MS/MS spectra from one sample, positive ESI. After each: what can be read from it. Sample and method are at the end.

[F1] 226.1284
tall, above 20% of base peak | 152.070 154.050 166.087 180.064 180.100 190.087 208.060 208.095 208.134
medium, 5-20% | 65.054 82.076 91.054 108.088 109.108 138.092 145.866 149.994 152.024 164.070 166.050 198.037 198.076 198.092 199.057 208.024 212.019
Ion formula probably C8H20NO6+. Another ion of the same compound would help confirm this. RT 1.6 min.

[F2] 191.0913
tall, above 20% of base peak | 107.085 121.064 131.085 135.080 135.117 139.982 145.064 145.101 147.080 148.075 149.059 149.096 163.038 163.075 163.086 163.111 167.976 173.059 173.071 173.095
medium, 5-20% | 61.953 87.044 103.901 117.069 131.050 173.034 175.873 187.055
By mass alone: 135.080 C9H11O+, 87.044 C4H7O2+. RT 1.5 min.

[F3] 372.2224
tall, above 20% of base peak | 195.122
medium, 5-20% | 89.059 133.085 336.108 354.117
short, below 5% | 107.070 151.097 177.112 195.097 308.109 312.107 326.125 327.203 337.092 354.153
Likely formula C15H30O9 ([M+NH4]+, ion C15H34NO9+). Confidence 0.87. RT 1.9 min.
Ranked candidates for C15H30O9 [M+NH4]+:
O=C(O)CCOCCOCCOCCOCCOCCOCCO: 0.11
O=COCCOCCOCCOCCOCCOCCOCCO (in silico): 0.06
none of these: 0.83
Annotated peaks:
89.059: C4H9O2+
133.085: C6H13O3+
177.112: C8H17O4+
195.122: C8H19O5+

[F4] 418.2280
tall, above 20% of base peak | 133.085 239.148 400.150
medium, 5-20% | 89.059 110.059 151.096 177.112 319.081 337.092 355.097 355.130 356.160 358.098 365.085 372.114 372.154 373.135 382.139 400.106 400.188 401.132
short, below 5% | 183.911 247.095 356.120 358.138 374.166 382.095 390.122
By mass alone: 151.096 C6H15O4+, 133.085 C6H13O3+, 110.059 C6H8NO+, 89.059 C4H9O2+. Possible markers: 133.085 (polyethylene glycol unit). RT 2.0 min.

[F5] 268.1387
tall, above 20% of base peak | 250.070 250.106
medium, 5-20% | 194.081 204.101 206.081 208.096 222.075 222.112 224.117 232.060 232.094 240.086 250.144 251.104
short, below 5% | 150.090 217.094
Ion formula probably C10H22NO7+. This spectrum alone may not be enough to confirm it. RT 1.6 min.

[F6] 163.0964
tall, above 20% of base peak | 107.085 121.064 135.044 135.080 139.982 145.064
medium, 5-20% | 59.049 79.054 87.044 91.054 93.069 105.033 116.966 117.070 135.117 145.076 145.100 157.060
Composition C7H15O4+; not identified further. Possibly formed in the source. RT 1.5 min.

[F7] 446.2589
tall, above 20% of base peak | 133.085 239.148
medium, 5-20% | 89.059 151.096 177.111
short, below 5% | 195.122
Candidate ion formulas, none certain: C18H40NO11+ (93% of fragment height). The first would be C18H36O11 as [M+NH4]+. If C18H40NO11+: assigned ions: 239.148 C10H23O6+, 177.111 C8H17O4+, 151.096 C6H15O4+, 133.085 C6H13O3+, 89.059 C4H9O2+. RT 0.7 min.

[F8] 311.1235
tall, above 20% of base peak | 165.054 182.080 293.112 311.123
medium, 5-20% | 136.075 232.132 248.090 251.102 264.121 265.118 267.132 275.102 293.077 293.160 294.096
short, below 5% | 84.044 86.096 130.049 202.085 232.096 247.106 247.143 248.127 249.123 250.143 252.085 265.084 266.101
[M+H]+ of C14H18N2O6; a weak lead is Glutamyltyrosine, NC(CCC(=O)NC(Cc1ccc(O)cc1)C(=O)O)C(=O)O or something close to it. Class: Carboxylic acids and derivatives. Confidence 0.67. RT 1.4 min.
Ranked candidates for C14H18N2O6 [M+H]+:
NC(=O)CCC(NC(Cc1ccc(O)cc1)C(=O)O)C(=O)O: 0.21
Glutamyltyrosine, NC(CCC(=O)NC(Cc1ccc(O)cc1)C(=O)O)C(=O)O: 0.15
none of these: 0.64
Annotated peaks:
84.044: C4H6NO+
86.096: C5H12N+
130.049: C5H8NO3+
136.075: C8H10NO+
165.054: C9H9O3+
182.080: C9H12NO3+
202.085: C12H12NO2+
232.096: C13H14NO3+ (CH5NO3 lost)
247.106: C13H15N2O3+ (CH2O2 + H2O lost)
248.090: C13H14NO4+ (CH5NO2 lost)
251.102: C12H15N2O4+ (C2H4O2 lost)
252.085: C12H14NO5+ (C2H5NO lost)
265.118: C13H17N2O4+ (CH2O2 lost)
266.101: C13H16NO5+ (CH3NO lost)
267.132: C13H19N2O4+ (CO2 lost)
275.102: C14H15N2O4+ (2 H2O lost)
293.112: C14H17N2O5+ (H2O lost)
294.096: C14H16NO6+ (NH3 lost)
311.123: C14H19N2O6+ precursor

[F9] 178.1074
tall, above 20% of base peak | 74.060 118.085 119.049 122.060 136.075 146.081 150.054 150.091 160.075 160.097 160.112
Likely formula C7H15NO4 ([M+H]+, ion C7H16NO4+). RT 0.6 min.

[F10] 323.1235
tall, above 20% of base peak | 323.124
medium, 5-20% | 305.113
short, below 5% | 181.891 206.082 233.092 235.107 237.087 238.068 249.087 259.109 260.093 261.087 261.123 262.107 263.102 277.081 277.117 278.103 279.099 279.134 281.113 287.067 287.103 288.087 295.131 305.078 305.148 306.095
Mass differences fit CH2O2 to 277.117, C2H6O to 277.081. Candidate ion formulas, none certain: C13H21ClN4NaO2+ (59% of fragment height). RT 1.1 min.

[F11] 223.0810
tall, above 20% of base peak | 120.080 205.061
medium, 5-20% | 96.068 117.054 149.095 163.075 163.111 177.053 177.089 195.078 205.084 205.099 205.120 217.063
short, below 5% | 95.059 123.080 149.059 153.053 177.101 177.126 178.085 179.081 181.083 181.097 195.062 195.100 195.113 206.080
By mass alone: 149.095 C10H13O+, 117.054 C5H9O3+. RT 1.6 min.

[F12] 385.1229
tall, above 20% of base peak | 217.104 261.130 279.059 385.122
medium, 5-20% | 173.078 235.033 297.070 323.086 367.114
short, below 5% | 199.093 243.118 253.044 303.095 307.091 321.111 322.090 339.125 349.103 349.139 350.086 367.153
[M+Na]+ of C12H27O10P; a weak lead is hexaethylene glycol monophosphate, O=P(O)(O)OCCOCCOCCOCCOCCOCCO or something close to it. Confidence 0.51. RT 1.4 min.
Ranked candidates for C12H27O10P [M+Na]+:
hexaethylene glycol monophosphate, O=P(O)(O)OCCOCCOCCOCCOCCOCCO: 0.34
bis[2-[2-(2-hydroxyethoxy)ethoxy]ethyl] hydrogen phosphate, O=P(O)(OCCOCCOCCO)OCCOCCOCCO: 0.19
tris[2-(2-hydroxyethoxy)ethyl] phosphate, O=P(OCCOCCO)(OCCOCCO)OCCOCCO: 0.07
none of these: 0.40
Annotated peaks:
173.078: C6H14NaO4+
217.104: C8H18NaO5+
235.033: C6H13NaO6P+
253.044: C6H15NaO7P+
261.130: C10H22NaO6+
279.059: C8H17NaO7P+
297.070: C8H19NaO8P+ (C4H8O2 lost)
323.086: C10H21NaO8P+ (C2H6O2 lost)
385.122: C12H27NaO10P+ precursor

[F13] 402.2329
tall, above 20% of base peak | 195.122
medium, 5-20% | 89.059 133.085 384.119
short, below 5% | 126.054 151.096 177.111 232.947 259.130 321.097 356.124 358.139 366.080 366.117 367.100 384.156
By mass alone: 133.085 C6H13O3+, 89.059 C4H9O2+. Candidate ion formulas, none certain: C16H36NO10+ (50% of fragment height). RT 1.3 min.

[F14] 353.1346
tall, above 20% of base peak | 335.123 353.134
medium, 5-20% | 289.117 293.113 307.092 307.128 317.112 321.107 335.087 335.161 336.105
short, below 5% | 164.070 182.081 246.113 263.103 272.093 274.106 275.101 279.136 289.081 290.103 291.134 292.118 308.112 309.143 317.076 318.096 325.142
Mass differences fit H2O to 335.123, 2 H2O to 317.112, CH2O2 to 307.128, C2H6O to 307.092. RT 1.8 min.

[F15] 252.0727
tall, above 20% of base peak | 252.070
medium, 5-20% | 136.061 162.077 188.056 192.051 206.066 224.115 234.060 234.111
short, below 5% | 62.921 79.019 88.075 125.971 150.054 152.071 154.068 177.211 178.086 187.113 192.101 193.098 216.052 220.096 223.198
[M+H]+ of C9H9N5O4; best candidate, uncertain: 2-(9H-purin-6-ylamino)butanedioic acid, O=C(O)CC(Nc1ncnc2[nH]cnc12)C(=O)O. Class: Carboxylic acids and derivatives. Confidence 0.67. RT 0.8 min.
Ranked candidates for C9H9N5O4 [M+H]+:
2-(9H-purin-6-ylamino)butanedioic acid, O=C(O)CC(Nc1ncnc2[nH]cnc12)C(=O)O: 0.67
none of these: 0.33
Annotated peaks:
136.061: C5H6N5+
162.077: C7H8N5+ (C2H2O4 lost)
188.056: C8H6N5O+ (CH2O2 + H2O lost)
192.051: C7H6N5O2+ (C2H4O2 lost)
206.066: C8H8N5O2+ (CH2O2 lost)
252.070: C9H10N5O4+ precursor

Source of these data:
Source given for the study: environmental samples
Instrument: LTQ Orbitrap Elite
Material: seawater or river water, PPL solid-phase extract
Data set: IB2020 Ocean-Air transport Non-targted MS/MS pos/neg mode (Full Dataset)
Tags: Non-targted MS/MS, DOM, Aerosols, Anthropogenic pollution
